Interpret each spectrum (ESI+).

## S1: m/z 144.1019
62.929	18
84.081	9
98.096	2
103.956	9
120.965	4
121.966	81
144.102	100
Ion formula probably C7H14NO2+. tR 652 s.

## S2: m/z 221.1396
72.937	8
113.964	17
121.076	8	C7H9N2+
122.071	7	C6H8N3+ (C5H9NO lost)
124.087	15	C6H10N3+ (C5H7NO lost)
136.087	8	C7H10N3+ (C4H7NO lost)
138.959	35
155.974	20
156.969	100
162.102	53	C9H12N3+ (C2H5NO lost)
163.086	18	C9H11N2O+ (C2H6N2 lost)
163.098	29	C8H11N4+ (C3H6O lost)
163.123	15	C10H15N2+ (CH2N2O lost)
178.134	14	C10H16N3+ (HNCO lost)
179.129	21	C9H15N4+ (C2H2O lost)
180.113	17	C9H14N3O+ (C2H3N lost)
204.113	17	C11H14N3O+ (NH3 lost)
221.143	85
Ion formula C11H17N4O+; adduct and structure open. Another ion of the same compound would help confirm this. tR 708 s.

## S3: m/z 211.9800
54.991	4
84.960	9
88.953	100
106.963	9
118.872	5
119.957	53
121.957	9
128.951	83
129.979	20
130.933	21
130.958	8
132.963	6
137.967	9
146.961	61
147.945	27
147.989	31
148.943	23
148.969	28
Likely inorganic or metal-containing ion. tR 717 s.

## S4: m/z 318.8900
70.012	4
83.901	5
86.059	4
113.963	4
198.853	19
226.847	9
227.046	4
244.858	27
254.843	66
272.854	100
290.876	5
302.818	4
Likely inorganic or metal-containing ion. tR 724 s.

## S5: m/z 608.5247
57.070	6	C4H9+
72.021	6
119.979	8
209.117	100	C12H17O3+
237.112	88	C13H17O4+
261.177	6
293.173	13
564.728	7
Ion formula probably C37H70NO5+. tR 623 s.

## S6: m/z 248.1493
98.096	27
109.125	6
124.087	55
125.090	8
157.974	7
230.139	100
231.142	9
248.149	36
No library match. No formula scored well. Mass differences fit H2O to 230.139. By mass alone: 124.087 C6H10N3+, 98.096 C6H12N+. tR 544 s.

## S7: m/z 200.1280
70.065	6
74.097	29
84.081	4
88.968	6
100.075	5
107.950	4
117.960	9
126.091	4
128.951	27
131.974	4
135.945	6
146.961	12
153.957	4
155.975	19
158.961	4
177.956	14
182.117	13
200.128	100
Ion formula C10H18NO3+; adduct and structure open. tR 742 s.

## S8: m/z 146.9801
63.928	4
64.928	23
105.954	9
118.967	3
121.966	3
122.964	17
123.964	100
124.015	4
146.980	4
Likely inorganic or metal-containing ion. tR 715 s.

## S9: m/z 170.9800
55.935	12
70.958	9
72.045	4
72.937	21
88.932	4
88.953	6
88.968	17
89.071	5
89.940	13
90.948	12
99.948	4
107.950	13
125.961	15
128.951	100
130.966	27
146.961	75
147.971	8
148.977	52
Likely inorganic or metal-containing ion. tR 726 s.

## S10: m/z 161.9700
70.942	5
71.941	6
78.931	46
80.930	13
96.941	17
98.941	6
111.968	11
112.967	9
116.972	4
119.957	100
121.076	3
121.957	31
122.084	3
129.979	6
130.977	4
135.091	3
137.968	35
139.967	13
Likely inorganic or metal-containing ion. tR 714 s.

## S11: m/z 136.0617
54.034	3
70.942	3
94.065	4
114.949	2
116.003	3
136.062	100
Ion formula probably C5H6N5+. tR 583 s.

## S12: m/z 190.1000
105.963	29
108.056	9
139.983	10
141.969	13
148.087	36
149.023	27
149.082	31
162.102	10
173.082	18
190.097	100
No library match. No formula scored well. tR 718 s.

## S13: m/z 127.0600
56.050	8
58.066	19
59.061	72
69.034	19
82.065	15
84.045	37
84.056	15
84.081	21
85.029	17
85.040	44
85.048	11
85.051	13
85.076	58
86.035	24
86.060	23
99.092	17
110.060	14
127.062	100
Ion formula C4H7N4O+; adduct and structure open. tR 704 s.

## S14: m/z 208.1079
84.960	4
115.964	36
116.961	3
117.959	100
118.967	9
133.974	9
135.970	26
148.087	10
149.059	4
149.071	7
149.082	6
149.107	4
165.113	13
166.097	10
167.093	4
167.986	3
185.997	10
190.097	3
Ion formula C10H14N3O2+; adduct and structure open. Another ion of the same compound would help confirm this. Much of the strong signal is not assigned to this ion. tR 537 s.

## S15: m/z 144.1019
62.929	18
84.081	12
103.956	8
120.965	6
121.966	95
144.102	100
Ion formula probably C7H14NO2+. Much of the strong signal is not assigned to this ion. tR 621 s.

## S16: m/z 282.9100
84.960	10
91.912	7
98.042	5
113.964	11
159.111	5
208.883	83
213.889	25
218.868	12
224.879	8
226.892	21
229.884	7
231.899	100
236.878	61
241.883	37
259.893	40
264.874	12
Likely inorganic or metal-containing ion. tR 722 s.

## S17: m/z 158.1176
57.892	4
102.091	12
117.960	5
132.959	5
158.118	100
Ion C8H16NO2+, likely [M+H]+ of C8H15NO2; structure open. tR 696 s.

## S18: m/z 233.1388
107.060	14	C6H7N2+
109.076	29	C6H9N2+
124.087	33	C6H10N3+
148.086	15	C8H10N3+ (C4H7NO lost)
149.082	15	C7H9N4+ (C5H8O lost)
149.107	13	C9H13N2+ (C3H4N2O lost)
150.077	8
150.102	34	C8H12N3+ (C4H5NO lost)
151.098	11	C7H11N4+ (C5H6O lost)
173.107	13	C11H13N2+ (CH4N2O lost)
174.102	39	C10H12N3+ (C2H5NO lost)
175.123	12	C11H15N2+ (CH2N2O lost)
190.133	8	C11H16N3+ (HNCO lost)
191.092	29	C9H11N4O+ (C3H6 lost)
191.130	42	C10H15N4+ (C2H2O lost)
192.112	17	C10H14N3O+ (C2H3N lost)
216.110	9
233.140	100	C12H17N4O+ precursor
Ion formula probably C12H17N4O+. tR 707 s.

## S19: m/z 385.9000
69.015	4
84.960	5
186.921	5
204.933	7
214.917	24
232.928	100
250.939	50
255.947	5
Likely inorganic or metal-containing ion. tR 719 s.

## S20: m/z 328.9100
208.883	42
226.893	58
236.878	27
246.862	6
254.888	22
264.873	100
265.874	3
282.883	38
Likely inorganic or metal-containing ion. tR 720 s.

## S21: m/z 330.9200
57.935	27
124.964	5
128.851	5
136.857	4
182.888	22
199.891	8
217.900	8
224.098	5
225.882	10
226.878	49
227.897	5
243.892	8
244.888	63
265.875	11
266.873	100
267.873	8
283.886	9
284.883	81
Likely inorganic or metal-containing ion. tR 716 s.

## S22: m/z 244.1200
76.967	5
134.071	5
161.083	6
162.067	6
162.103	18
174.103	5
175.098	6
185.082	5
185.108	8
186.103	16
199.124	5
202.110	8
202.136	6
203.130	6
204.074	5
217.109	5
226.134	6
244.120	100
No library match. No formula scored well. Mass differences fit HCN to 217.109, C2H2O to 202.110. By mass alone: 134.071 C7H8N3+. tR 705 s.

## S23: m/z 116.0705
70.065	100	C4H8N+ pyrrolinium (proline/pyrrolidine immonium)
74.097	8
116.071	22	C5H10NO2+ precursor
Likely Proline, O=C(O)C1CCCN1 (C5H9NO2, [M+H]+). tR 645 s.
Chance of each structure for C5H9NO2 [M+H]+: Proline, O=C(O)C1CCCN1: 0.79; 2-(prop-1-enylamino)acetic acid, CC=CNCC(=O)O: 0.03; other: 0.18

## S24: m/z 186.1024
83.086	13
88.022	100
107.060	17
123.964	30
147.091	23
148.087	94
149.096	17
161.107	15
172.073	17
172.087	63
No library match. No formula scored well. By mass alone: 149.096 C10H13O+, 107.060 C6H7N2+, 83.086 C6H11+. tR 544 s.

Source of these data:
Acquired on: Q Exactive
Sample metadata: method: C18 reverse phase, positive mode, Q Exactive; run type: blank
Project: ONR Primary - Stool
Keywords: sleep, GNPS, ONR, Stool, Metabolomics
Repository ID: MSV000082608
